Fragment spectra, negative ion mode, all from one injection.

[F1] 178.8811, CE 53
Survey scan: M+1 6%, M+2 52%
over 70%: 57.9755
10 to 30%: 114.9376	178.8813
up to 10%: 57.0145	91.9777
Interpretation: Likely inorganic or metal-containing ion. A better scan would help confirm this. Elutes at 124 s.

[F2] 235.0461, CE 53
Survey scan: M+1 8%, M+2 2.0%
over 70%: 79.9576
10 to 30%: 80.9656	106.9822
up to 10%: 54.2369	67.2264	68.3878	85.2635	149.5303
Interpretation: The ion is C8H11O8-. A better scan would help confirm this. Some main peaks are unassigned, so the spectrum may be mixed. Elutes at 124 s.

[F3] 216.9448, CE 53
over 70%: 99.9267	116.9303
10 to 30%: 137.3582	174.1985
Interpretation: Likely inorganic or metal-containing ion. A better scan would help confirm this. Elutes at 124 s.

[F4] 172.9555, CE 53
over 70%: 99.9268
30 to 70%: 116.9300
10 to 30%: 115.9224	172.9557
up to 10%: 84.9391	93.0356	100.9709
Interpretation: Likely inorganic or metal-containing ion. Elutes at 124 s.

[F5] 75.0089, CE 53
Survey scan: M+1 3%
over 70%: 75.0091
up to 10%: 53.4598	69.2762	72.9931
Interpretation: The ion is C2H3O3-. A better scan would help confirm this. Elutes at 127 s.

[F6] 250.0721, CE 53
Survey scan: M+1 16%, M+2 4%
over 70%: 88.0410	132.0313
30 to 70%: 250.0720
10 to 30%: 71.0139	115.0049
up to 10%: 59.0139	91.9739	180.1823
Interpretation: [M-H]- of C12H13NO5, probably Phenylacetylaspartic acid, O=C(O)CC(NC(=O)Cc1ccccc1)C(=O)O. Likely class: Carboxylic acids and derivatives. Elutes at 127 s.
Candidates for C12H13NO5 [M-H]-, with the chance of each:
- Phenylacetylaspartic acid, O=C(O)CC(NC(=O)Cc1ccccc1)C(=O)O 0.84
- something else 0.16
Peak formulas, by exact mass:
- 59.0139 = C2H3O2- acetate or sugar cross-ring ion
- 71.0139 = C3H3O2-
- 88.0410 = C3H6NO2-
- 115.0049 = C4H3O4- (piece *C(CC(=O)O)C(=O)O)
- 132.0313 = C4H6NO4- (piece *NC(CC(=O)O)C(=O)O)
- 250.0720 = C12H12NO5- (precursor)

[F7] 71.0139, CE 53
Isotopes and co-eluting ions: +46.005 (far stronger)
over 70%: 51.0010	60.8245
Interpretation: Tentative composition C3H3O2-. This ion alone may not settle the call. Some main peaks are unassigned, so the spectrum may be mixed. Elutes at 130 s.

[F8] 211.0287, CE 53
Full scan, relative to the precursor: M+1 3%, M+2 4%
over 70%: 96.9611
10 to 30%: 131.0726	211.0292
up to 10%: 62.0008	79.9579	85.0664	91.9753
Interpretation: Likely inorganic or metal-containing ion. Elutes at 130 s.

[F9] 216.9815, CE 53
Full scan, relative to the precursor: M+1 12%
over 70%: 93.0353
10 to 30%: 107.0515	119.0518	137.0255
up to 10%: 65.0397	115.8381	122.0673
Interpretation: Tentative composition C7H5O6S-. Elutes at 134 s.
Peak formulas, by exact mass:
- 65.0397 = C5H5-
- 93.0353 = C6H5O-
- 137.0255 = C7H5O3-

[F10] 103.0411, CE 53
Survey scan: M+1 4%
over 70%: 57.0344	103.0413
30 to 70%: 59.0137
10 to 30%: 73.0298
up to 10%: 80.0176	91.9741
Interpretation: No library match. Formula: undetermined. Elutes at 137 s.

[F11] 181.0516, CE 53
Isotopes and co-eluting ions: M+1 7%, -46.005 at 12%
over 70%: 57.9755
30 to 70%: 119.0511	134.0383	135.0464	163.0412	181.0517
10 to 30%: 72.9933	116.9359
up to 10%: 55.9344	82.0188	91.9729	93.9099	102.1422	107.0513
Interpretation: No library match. Formula: undetermined. Neutral losses: H2O to 163.0412, CH2O2 to 135.0464. Elutes at 140 s.

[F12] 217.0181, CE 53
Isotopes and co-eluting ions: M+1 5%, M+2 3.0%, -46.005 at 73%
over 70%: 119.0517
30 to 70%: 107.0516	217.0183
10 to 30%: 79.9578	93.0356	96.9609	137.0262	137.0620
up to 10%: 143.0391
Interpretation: The ion is C8H9O5S-. Likely class: Organic sulfuric acids and derivatives. Elutes at 140 s.
Peak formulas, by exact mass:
- 93.0356 = C6H5O-
- 96.9609 = HO4S-
- 107.0516 = C7H7O-
- 137.0620 = C8H9O2-
- 217.0183 = C8H9O5S- (precursor)

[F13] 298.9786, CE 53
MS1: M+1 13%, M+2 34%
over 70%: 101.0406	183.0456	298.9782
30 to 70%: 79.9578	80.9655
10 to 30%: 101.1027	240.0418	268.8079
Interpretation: Tentative composition C12H8ClO5S-. Elutes at 140 s.
Peak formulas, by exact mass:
- 80.9655 = HO3S-
- 101.0406 = C8H5-
- 183.0456 = C12H7O2-
- 298.9782 = C12H8ClO5S- (precursor)

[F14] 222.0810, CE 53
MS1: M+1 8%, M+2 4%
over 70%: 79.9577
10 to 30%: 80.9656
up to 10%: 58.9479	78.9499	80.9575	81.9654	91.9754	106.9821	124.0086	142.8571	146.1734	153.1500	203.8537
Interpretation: Likely inorganic or metal-containing ion. Elutes at 143 s.

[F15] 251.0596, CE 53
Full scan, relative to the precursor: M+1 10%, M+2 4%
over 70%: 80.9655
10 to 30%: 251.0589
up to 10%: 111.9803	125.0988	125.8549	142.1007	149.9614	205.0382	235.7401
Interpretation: Likely formula C9H16O6S ([M-H]-, ion C9H15O6S-). A better scan would help confirm this. Elutes at 143 s.
Peak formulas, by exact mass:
- 80.9655 = HO3S-
- 251.0589 = C9H15O6S- (precursor)

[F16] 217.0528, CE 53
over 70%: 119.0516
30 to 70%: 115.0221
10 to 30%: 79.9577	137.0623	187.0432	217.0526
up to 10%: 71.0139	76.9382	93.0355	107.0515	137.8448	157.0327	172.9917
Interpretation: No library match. Formula: undetermined. The spectrum may be mixed. Elutes at 144 s.

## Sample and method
Source: Rattus norvegicus
Acquired on: Thermo Q Exactive Orbitrap
Preparation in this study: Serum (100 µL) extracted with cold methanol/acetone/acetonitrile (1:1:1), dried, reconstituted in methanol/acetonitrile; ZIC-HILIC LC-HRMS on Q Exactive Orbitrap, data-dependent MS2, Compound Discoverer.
Material: serum
Treatment: fluoxetine
Dose: 15 mg/kg/day
Time: 3 weeks treatment
Health: control (group housed)
Data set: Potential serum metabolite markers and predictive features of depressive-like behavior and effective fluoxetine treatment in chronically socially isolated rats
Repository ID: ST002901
